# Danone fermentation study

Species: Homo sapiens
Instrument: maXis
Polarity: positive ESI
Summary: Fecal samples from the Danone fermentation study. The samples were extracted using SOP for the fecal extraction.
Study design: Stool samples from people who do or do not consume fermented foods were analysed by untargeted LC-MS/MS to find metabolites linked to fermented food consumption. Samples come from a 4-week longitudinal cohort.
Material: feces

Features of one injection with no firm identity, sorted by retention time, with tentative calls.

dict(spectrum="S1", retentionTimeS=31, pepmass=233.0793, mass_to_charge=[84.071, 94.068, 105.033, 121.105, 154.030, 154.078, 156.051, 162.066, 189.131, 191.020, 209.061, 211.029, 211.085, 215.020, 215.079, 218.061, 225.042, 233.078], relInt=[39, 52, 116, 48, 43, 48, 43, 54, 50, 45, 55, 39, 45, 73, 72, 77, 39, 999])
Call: Best ion formula, uncertain: C11H14NaO4+. A better scan would help confirm this.

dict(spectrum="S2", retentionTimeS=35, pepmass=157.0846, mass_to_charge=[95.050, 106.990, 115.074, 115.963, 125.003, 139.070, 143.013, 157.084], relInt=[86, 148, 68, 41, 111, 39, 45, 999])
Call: Best ion formula, uncertain: C6H14NaO3+. The call may need more than this one scan.

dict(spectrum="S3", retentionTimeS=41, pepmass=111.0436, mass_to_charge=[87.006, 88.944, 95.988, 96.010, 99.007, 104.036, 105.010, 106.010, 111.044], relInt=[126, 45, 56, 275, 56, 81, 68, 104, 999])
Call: Best ion formula, uncertain: C6H7O2+. A better scan would help confirm this.

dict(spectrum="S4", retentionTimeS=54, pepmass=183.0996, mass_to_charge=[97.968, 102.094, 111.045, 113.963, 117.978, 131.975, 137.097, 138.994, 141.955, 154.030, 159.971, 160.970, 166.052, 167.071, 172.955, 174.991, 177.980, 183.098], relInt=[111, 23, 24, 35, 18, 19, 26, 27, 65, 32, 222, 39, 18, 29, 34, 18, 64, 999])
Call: Likely inorganic or metal-containing ion. Confidence 0.80.

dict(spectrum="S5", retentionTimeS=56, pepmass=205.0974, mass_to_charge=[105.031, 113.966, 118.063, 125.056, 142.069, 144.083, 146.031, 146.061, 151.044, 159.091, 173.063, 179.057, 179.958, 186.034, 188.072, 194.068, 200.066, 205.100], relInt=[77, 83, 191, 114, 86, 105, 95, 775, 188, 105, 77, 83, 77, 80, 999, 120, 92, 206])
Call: C11H13N2O2+; most likely C11H12N2O2 as [M+H]+. No structure assigned.

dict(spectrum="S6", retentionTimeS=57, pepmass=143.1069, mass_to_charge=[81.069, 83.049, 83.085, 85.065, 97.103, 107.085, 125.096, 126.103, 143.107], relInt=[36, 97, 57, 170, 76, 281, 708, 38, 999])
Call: C8H15O2+; most likely C8H14O2 as [M+H]+. No structure assigned. Confidence 0.77.
Fragment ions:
- 81.069 = C6H9+ (loss of C2H6O2)
- 83.049 = C5H7O+ (loss of C3H8O)
- 83.085 = C6H11+ (loss of C2H4O2)
- 85.065 = C5H9O+ (loss of C3H6O)
- 107.085 = C8H11+ (loss of 2 H2O)
- 125.096 = C8H13O+ (loss of H2O)
- 143.107 = C8H15O2+ precursor

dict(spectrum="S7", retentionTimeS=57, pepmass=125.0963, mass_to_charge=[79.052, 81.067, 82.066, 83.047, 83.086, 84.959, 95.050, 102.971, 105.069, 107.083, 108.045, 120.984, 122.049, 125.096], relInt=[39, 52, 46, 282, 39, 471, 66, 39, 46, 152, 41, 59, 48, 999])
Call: Ion formula C8H13O+; adduct and structure open. A better scan would help confirm this.

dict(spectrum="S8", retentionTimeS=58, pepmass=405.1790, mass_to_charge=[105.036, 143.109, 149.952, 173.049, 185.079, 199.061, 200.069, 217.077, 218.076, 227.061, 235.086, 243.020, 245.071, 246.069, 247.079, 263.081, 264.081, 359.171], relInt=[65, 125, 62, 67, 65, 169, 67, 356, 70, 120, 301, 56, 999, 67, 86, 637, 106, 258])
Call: Best ion formula, uncertain: C24H25N2O4+. A better scan would help confirm this. Confidence 0.69.
Fragment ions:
- 217.077 = C15H9N2+
- 235.086 = C15H11N2O+
- 245.071 = C16H9N2O+
- 263.081 = C16H11N2O2+

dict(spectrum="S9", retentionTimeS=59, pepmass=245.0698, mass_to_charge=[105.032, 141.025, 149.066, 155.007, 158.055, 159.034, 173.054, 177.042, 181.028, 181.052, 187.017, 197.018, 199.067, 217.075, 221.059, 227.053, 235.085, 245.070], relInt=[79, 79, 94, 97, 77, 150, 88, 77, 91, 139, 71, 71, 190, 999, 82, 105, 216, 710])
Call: Likely metal adduct ion. A better scan would help confirm this. Confidence 0.83.

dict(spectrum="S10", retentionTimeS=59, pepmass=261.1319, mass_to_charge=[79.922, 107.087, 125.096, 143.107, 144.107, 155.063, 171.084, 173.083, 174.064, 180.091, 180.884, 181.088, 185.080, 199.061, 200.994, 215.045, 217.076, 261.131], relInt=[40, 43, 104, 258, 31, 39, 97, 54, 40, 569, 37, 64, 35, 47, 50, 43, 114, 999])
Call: Best ion formula, uncertain: C10H22NaO6+. Another ion of the same compound would help confirm this.

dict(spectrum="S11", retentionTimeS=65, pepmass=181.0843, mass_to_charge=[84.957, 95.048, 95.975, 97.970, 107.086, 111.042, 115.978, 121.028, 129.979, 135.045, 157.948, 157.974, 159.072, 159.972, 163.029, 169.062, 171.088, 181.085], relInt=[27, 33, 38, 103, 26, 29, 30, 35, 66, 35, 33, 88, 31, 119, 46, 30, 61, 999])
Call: Likely inorganic or metal-containing ion. A better scan would help confirm this. Confidence 0.73.

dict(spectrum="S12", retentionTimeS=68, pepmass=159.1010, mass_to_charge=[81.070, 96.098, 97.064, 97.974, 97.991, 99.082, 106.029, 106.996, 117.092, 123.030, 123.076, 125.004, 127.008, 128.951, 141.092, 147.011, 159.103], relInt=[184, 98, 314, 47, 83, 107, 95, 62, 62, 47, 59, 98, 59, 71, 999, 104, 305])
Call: Ion formula C8H15O3+; adduct and structure open. A better scan would help confirm this.

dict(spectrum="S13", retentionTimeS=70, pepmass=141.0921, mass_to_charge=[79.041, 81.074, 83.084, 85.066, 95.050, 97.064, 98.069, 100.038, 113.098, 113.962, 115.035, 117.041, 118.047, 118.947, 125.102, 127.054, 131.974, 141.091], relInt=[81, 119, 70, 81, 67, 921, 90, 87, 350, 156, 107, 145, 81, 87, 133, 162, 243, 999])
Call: Neutral losses: CO to 113.098. Small ions: 95.050 C6H7O+. No formula scored well. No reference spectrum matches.

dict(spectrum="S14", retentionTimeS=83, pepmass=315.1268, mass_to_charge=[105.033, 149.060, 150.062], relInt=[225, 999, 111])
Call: Tentative formulas, best first: C17H20N2O2P+ (score 0.12, explains 69%). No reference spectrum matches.

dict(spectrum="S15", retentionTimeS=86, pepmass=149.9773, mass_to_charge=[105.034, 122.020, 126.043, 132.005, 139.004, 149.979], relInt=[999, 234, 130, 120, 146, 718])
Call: Best ion formula, uncertain: C4H5ClNOS+.

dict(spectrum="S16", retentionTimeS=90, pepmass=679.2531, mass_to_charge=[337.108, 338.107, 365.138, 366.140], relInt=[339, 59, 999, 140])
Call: Tentative formulas, best first: C38H40NaO10+ (score 0.12, explains 77%). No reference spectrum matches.

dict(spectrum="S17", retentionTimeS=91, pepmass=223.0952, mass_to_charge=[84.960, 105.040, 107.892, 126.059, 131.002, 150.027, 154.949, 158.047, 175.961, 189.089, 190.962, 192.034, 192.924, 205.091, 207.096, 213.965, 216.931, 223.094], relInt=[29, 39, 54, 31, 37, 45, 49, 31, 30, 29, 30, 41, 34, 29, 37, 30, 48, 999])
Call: Best ion formula, uncertain: C10H16NaO4+. A better scan would help confirm this.

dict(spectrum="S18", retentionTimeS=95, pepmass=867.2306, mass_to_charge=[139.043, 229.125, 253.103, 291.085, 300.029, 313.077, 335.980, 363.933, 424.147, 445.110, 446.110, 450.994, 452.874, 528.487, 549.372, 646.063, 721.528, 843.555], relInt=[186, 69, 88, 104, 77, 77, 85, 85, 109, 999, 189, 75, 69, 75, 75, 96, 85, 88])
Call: Best ion formula, uncertain: C40H44NaO20+. Confidence 0.62.
Fragment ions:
- 291.085 = C13H16NaO6+
- 313.077 = C10H17O11+
- 445.110 = C20H22NaO10+

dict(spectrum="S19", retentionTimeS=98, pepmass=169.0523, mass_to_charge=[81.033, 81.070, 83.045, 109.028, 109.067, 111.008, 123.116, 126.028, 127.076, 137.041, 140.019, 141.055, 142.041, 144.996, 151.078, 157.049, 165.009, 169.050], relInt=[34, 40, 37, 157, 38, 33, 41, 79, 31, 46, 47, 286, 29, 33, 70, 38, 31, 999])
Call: Neutral losses: HCN to 142.041. Small ions: 81.070 C6H9+. No formula scored well. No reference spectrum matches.

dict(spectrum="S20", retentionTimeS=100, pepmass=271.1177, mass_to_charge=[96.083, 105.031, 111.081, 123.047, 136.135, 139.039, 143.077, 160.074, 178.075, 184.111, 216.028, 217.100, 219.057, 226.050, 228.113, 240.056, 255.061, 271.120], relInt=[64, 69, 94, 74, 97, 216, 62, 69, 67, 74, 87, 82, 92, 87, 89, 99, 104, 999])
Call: Neutral losses: HNCO to 228.113. Small ions: 111.081 C7H11O+. No formula scored well. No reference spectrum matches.

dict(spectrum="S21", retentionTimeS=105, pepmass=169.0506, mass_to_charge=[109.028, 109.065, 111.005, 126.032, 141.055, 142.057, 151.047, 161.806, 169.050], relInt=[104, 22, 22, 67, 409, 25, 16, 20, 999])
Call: [M+H]+ of C8H8O4; best candidate, uncertain: 2,6-Dimethoxyquinone, COC1=CC(=O)C=C(OC)C1=O. A better scan would help confirm this. Confidence 0.64.
Fragment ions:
- 109.028 = C6H5O2+ (loss of C2H4O2)
- 126.032 = C6H6O3+•
- 141.055 = C7H9O3+ (loss of CO)
- 169.050 = C8H9O4+ precursor
Candidates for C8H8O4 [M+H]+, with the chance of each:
- 2,6-Dimethoxyquinone, COC1=CC(=O)C=C(OC)C1=O 0.64
- 2,5-Dimethoxy-1,4-benzoquinone, COC1=CC(=O)C(OC)=CC1=O 0.07
- 3,5-dimethoxycyclohexa-3,5-diene-1,2-dione, COC1=CC(=O)C(=O)C(OC)=C1 0.03
- 4,5-dimethoxycyclohexa-3,5-diene-1,2-dione, COC1=CC(=O)C(=O)C=C1OC 0.03
- other 0.23

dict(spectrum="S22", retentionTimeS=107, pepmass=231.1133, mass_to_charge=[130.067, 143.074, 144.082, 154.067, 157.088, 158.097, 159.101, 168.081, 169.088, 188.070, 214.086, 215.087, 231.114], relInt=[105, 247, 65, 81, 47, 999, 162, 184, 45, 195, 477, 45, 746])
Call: [M+H]+ of C13H14N2O2, probably Tetrahydroharman-3-carboxylic acid, CC1NC(C(=O)O)Cc2c1[nH]c1ccccc21. Confidence 0.73.
Fragment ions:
- 143.074 = C10H9N+•
- 158.097 = C11H12N+ (loss of C2H3NO2)
- 168.081 = C12H10N+ (loss of CH5NO2)
- 188.070 = C11H10NO2+ (loss of C2H5N)
- 214.086 = C13H12NO2+ (loss of NH3)
- 231.114 = C13H15N2O2+ precursor
Candidates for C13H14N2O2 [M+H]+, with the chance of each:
- Tetrahydroharman-3-carboxylic acid, CC1NC(C(=O)O)Cc2c1[nH]c1ccccc21 0.73
- other 0.27

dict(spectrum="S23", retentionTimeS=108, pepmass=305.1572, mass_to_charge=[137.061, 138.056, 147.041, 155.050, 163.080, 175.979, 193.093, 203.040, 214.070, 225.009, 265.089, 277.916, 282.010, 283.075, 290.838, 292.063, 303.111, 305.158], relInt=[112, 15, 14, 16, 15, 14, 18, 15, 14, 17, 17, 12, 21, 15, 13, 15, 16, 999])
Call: Ion formula C12H26NaO7+; adduct and structure open. Another ion of the same compound would help confirm this.

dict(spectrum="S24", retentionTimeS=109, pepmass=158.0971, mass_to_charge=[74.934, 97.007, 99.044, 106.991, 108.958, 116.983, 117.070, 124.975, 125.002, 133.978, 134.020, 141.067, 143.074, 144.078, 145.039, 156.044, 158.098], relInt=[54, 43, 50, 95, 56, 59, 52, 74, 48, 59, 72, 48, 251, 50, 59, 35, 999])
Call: Ion formula C11H12N+; adduct and structure open. A better scan would help confirm this.

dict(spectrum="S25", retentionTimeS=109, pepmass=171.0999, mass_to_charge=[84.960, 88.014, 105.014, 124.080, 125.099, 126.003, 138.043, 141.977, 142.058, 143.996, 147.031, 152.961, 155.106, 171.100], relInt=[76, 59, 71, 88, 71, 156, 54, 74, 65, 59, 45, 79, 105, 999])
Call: Best ion formula, uncertain: C7H16NaO3+. A better scan would help confirm this.
